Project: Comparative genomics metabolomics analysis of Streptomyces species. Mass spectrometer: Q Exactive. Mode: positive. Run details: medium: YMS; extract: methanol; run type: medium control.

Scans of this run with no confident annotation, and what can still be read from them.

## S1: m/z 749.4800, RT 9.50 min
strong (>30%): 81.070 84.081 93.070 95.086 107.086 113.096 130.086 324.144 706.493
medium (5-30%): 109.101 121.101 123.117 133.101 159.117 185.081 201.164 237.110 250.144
Tentative formulas, best first: C37H69N2O13+ (90% of fragment height). By mass alone: 159.117 C12H15+, 133.101 C10H13+, 130.086 C6H12NO2+, 123.117 C9H15+, 121.101 C9H13+, 113.096 C7H13O+, 109.101 C8H13+, 107.086 C8H11+, 95.086 C7H11+, 93.070 C7H9+, 84.081 C5H10N+, 81.070 C6H9+. Commonly read as 84.081 (lysine or pipecolate immonium), though other structures fit.

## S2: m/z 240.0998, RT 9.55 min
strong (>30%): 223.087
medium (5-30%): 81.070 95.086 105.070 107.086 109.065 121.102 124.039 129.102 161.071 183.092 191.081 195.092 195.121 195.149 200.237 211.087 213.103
Tentative composition C13H15NNaO2+. Another ion of the same compound would help confirm this. Much of the strong signal is not assigned to this ion.

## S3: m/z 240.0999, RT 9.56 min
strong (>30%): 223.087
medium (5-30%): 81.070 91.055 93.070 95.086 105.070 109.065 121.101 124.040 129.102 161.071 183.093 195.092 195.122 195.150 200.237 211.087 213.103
Tentative composition C13H15NNaO2+. Another ion of the same compound would help confirm this. Much of the strong signal is not assigned to this ion.

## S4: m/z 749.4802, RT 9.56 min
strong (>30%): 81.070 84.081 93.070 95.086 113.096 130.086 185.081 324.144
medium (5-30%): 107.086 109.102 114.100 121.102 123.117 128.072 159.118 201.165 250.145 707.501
By mass alone: 130.086 C6H12NO2+, 123.117 C9H15+, 113.096 C7H13O+, 109.102 C8H13+, 107.086 C8H11+, 95.086 C7H11+, 93.070 C7H9+, 84.081 C5H10N+, 81.070 C6H9+. Commonly read as 84.081 (lysine or pipecolate immonium), though other structures fit.

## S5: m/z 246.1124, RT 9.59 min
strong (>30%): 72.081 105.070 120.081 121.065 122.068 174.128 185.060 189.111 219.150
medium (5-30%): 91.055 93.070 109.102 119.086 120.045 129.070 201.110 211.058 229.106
Tentative composition C14H16NO3+. Confidence 0.81.
Assigned peaks: 185.060 C12H9O2+ (loss of C2H7NO); 174.128 C12H16N+ (loss of C2O3); 129.070 C10H9+; 121.065 C8H9O+; 120.081 C8H10N+; 120.045 C7H6NO+; 119.086 C9H11+; 109.102 C8H13+; 105.070 C8H9+; 93.070 C7H9+; 91.055 C7H7+; 72.081 C4H10N+

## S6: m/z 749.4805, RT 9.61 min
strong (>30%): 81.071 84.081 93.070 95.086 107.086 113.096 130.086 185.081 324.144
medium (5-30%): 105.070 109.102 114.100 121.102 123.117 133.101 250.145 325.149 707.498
Tentative formulas, best first: C37H69N2O13+ (88% of fragment height). By mass alone: 133.101 C10H13+, 130.086 C6H12NO2+, 123.117 C9H15+, 121.102 C9H13+, 113.096 C7H13O+, 109.102 C8H13+, 107.086 C8H11+, 105.070 C8H9+, 95.086 C7H11+, 93.070 C7H9+, 84.081 C5H10N+, 81.071 C6H9+. Commonly read as 84.081 (lysine or pipecolate immonium), though other structures fit.

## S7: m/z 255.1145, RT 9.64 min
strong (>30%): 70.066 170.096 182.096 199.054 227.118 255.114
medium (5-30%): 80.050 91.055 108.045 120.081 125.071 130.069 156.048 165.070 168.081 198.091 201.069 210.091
By mass alone: 170.096 C12H12N+, 125.071 C6H9N2O+, 120.081 C8H10N+, 108.045 C6H6NO+, 91.055 C7H7+, 80.050 C5H6N+, 70.066 C4H8N+. Commonly read as 91.055 (benzyl or tropylium), 70.066 (proline immonium), though other structures fit.

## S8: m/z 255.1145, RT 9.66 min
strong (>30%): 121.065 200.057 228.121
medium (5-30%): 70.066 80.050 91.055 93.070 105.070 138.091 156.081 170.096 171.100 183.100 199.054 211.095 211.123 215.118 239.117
By mass alone: 170.096 C12H12N+, 156.081 C11H10N+, 138.091 C8H12NO+, 121.065 C8H9O+, 105.070 C8H9+, 93.070 C7H9+, 91.055 C7H7+, 80.050 C5H6N+. Commonly read as 91.055 (benzyl or tropylium), though other structures fit.

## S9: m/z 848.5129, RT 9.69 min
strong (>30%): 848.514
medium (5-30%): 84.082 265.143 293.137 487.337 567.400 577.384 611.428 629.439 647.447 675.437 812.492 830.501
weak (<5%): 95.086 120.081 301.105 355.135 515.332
Neutral losses: 2 H2O to 812.492. By mass alone: 120.081 C8H10N+. Commonly read as 120.081 (phenylalanine immonium), though other structures fit.

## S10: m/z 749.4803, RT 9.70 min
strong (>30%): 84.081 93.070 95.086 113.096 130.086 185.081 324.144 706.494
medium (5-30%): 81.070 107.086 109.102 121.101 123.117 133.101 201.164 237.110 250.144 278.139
By mass alone: 133.101 C10H13+, 130.086 C6H12NO2+, 123.117 C9H15+, 121.101 C9H13+, 113.096 C7H13O+, 109.102 C8H13+, 107.086 C8H11+, 95.086 C7H11+, 93.070 C7H9+, 84.081 C5H10N+, 81.070 C6H9+. Commonly read as 84.081 (lysine or pipecolate immonium), though other structures fit.

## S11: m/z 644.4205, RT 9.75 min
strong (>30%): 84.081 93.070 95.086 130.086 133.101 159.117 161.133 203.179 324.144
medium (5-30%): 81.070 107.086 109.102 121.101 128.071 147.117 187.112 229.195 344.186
Tentative formulas, best first: C30H62NO13+ (100% of fragment height). Under C30H62NO13+: main product ions: 344.186 C20H26NO4+, 324.144 C16H22NO6+, 229.195 C17H25+, 203.179 C15H23+, 187.112 C13H15O+, 161.133 C12H17+, 159.117 C12H15+, 147.117 C11H15+, 133.101 C10H13+, 121.101 C9H13+, 109.102 C8H13+, 107.086 C8H11+, 95.086 C7H11+, 93.070 C7H9+, 81.070 C6H9+.

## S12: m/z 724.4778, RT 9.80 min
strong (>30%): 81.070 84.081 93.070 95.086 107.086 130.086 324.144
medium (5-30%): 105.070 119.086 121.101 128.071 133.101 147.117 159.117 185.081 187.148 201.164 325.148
Tentative formulas, best first: C43H66NO8+ (96% of fragment height). If right, neutral C43H65NO8, [M+H]+. Under C43H66NO8+: peaks explained: 324.144 C16H22NO6+, 201.164 C15H21+, 187.148 C14H19+, 185.081 C9H13O4+, 159.117 C12H15+, 147.117 C11H15+, 133.101 C10H13+, 130.086 C6H12NO2+, 128.071 C6H10NO2+, 121.101 C9H13+, 119.086 C9H11+, 107.086 C8H11+, 105.070 C8H9+, 95.086 C7H11+, 93.070 C7H9+, 84.081 C5H10N+, 81.070 C6H9+.

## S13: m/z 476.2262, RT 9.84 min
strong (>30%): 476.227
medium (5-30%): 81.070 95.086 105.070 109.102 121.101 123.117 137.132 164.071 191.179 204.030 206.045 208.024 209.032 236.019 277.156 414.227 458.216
Neutral losses: H2O to 458.216. By mass alone: 137.132 C10H17+, 123.117 C9H15+, 121.101 C9H13+, 109.102 C8H13+, 105.070 C8H9+, 95.086 C7H11+, 81.070 C6H9+.

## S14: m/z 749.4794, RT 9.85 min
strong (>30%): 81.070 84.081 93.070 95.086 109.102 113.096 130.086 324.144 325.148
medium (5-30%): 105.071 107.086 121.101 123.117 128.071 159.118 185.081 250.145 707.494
By mass alone: 130.086 C6H12NO2+, 128.071 C6H10NO2+, 123.117 C9H15+, 121.101 C9H13+, 113.096 C7H13O+, 109.102 C8H13+, 107.086 C8H11+, 95.086 C7H11+, 93.070 C7H9+, 84.081 C5H10N+, 81.070 C6H9+. Commonly read as 84.081 (lysine or pipecolate immonium), though other structures fit.

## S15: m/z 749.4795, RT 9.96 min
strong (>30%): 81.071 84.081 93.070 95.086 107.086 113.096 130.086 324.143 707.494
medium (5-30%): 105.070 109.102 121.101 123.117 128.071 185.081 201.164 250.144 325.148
Tentative formulas, best first: C37H69N2O13+ (85% of fragment height). By mass alone: 130.086 C6H12NO2+, 128.071 C6H10NO2+, 123.117 C9H15+, 121.101 C9H13+, 113.096 C7H13O+, 109.102 C8H13+, 107.086 C8H11+, 105.070 C8H9+, 95.086 C7H11+, 93.070 C7H9+, 84.081 C5H10N+. Commonly read as 84.081 (lysine or pipecolate immonium), though other structures fit.

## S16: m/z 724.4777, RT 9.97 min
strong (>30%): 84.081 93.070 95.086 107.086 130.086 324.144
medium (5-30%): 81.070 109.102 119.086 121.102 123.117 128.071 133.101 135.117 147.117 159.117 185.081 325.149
Tentative formulas, best first: C43H66NO8+ (96% of fragment height). If right, neutral C43H65NO8, [M+H]+. Under C43H66NO8+: fragments: 324.144 C16H22NO6+, 185.081 C9H13O4+, 159.117 C12H15+, 147.117 C11H15+, 135.117 C10H15+, 133.101 C10H13+, 130.086 C6H12NO2+, 128.071 C6H10NO2+, 123.117 C9H15+, 121.102 C9H13+, 119.086 C9H11+, 109.102 C8H13+, 107.086 C8H11+, 95.086 C7H11+, 93.070 C7H9+, 84.081 C5H10N+, 81.070 C6H9+.

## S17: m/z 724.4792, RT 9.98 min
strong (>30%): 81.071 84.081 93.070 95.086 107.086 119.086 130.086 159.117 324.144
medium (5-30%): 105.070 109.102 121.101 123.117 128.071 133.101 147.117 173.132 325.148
Tentative formulas, best first: C43H66NO8+ (92% of fragment height). By mass alone: 173.132 C13H17+, 159.117 C12H15+, 147.117 C11H15+, 133.101 C10H13+, 130.086 C6H12NO2+, 128.071 C6H10NO2+, 123.117 C9H15+, 121.101 C9H13+, 119.086 C9H11+, 109.102 C8H13+, 107.086 C8H11+, 105.070 C8H9+, 95.086 C7H11+, 93.070 C7H9+, 84.081 C5H10N+, 81.071 C6H9+. Commonly read as 84.081 (lysine or pipecolate immonium), though other structures fit.

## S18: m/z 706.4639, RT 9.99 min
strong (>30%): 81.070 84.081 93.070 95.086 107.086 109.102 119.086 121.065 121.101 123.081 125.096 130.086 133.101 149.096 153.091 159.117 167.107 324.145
Tentative formulas, best first: C38H64N3O9+ (96% of fragment height); C36H69NO10P+ (96% of fragment height). By mass alone: 149.096 C10H13O+, 133.101 C10H13+, 130.086 C6H12NO2+, 125.096 C8H13O+, 123.081 C8H11O+, 121.101 C9H13+, 121.065 C8H9O+, 119.086 C9H11+, 109.102 C8H13+, 107.086 C8H11+, 95.086 C7H11+, 93.070 C7H9+, 84.081 C5H10N+, 81.070 C6H9+. Commonly read as 84.081 (lysine or pipecolate immonium), though other structures fit.

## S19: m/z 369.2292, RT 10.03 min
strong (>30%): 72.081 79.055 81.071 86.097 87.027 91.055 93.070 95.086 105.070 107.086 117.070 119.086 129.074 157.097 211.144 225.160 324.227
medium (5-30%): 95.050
By mass alone: 157.097 C7H13N2O2+, 119.086 C9H11+, 117.070 C9H9+, 107.086 C8H11+, 105.070 C8H9+, 95.086 C7H11+, 95.050 C6H7O+, 93.070 C7H9+, 91.055 C7H7+, 86.097 C5H12N+, 81.071 C6H9+, 79.055 C6H7+. Commonly read as 91.055 (benzyl or tropylium), 86.097 (leucine or isoleucine immonium), though other structures fit.

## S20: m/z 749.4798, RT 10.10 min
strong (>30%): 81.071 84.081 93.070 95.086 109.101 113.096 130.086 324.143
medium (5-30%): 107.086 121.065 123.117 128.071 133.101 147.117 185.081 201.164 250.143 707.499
By mass alone: 147.117 C11H15+, 133.101 C10H13+, 130.086 C6H12NO2+, 128.071 C6H10NO2+, 123.117 C9H15+, 121.065 C8H9O+, 113.096 C7H13O+, 109.101 C8H13+, 107.086 C8H11+, 95.086 C7H11+, 93.070 C7H9+, 84.081 C5H10N+, 81.071 C6H9+. Commonly read as 84.081 (lysine or pipecolate immonium), though other structures fit.

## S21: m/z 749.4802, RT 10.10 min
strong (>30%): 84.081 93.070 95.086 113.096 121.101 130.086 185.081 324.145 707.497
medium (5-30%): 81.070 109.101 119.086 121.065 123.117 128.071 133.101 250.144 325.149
Tentative formulas, best first: C37H69N2O13+ (91% of fragment height). By mass alone: 133.101 C10H13+, 130.086 C6H12NO2+, 128.071 C6H10NO2+, 123.117 C9H15+, 121.101 C9H13+, 121.065 C8H9O+, 119.086 C9H11+, 113.096 C7H13O+, 109.101 C8H13+, 95.086 C7H11+, 93.070 C7H9+, 84.081 C5H10N+, 81.070 C6H9+. Commonly read as 84.081 (lysine or pipecolate immonium), though other structures fit.

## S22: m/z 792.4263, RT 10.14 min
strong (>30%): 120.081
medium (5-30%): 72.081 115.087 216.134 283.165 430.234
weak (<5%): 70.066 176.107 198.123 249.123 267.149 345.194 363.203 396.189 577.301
Tentative composition C41H58N7O9+. Confidence 0.79.
Assigned peaks: 430.234 C23H32N3O5+; 283.165 C14H23N2O4+; 216.134 C9H18N3O3+; 120.081 C8H10N+; 115.087 C5H11N2O+; 72.081 C4H10N+

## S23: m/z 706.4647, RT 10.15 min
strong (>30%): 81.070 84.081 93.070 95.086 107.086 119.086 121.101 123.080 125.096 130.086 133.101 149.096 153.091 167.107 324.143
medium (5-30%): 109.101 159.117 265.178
By mass alone: 159.117 C12H15+, 149.096 C10H13O+, 133.101 C10H13+, 130.086 C6H12NO2+, 125.096 C8H13O+, 123.080 C8H11O+, 121.101 C9H13+, 119.086 C9H11+, 109.101 C8H13+, 107.086 C8H11+, 95.086 C7H11+, 93.070 C7H9+, 84.081 C5H10N+, 81.070 C6H9+. Commonly read as 84.081 (lysine or pipecolate immonium), though other structures fit.

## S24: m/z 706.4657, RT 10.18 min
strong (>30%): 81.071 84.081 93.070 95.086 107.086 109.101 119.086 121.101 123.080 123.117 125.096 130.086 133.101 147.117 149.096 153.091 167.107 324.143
By mass alone: 153.091 C9H13O2+, 149.096 C10H13O+, 147.117 C11H15+, 133.101 C10H13+, 130.086 C6H12NO2+, 125.096 C8H13O+, 123.117 C9H15+, 123.080 C8H11O+, 121.101 C9H13+, 119.086 C9H11+, 109.101 C8H13+, 107.086 C8H11+, 95.086 C7H11+, 93.070 C7H9+, 84.081 C5H10N+, 81.071 C6H9+. Commonly read as 84.081 (lysine or pipecolate immonium), though other structures fit.

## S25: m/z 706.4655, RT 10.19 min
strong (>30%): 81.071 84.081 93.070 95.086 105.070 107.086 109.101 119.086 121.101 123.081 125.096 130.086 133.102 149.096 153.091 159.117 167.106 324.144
Tentative formulas, best first: C36H69NO10P+ (100% of fragment height). Under C36H69NO10P+: main product ions: 324.144 C16H22NO6+, 167.106 C10H15O2+, 159.117 C12H15+, 153.091 C9H13O2+, 149.096 C10H13O+, 133.102 C10H13+, 130.086 C6H12NO2+, 125.096 C8H13O+, 123.081 C8H11O+, 121.101 C9H13+, 119.086 C9H11+, 109.101 C8H13+, 107.086 C8H11+, 105.070 C8H9+, 95.086 C7H11+, 93.070 C7H9+, 84.081 C5H10N+, 81.071 C6H9+.
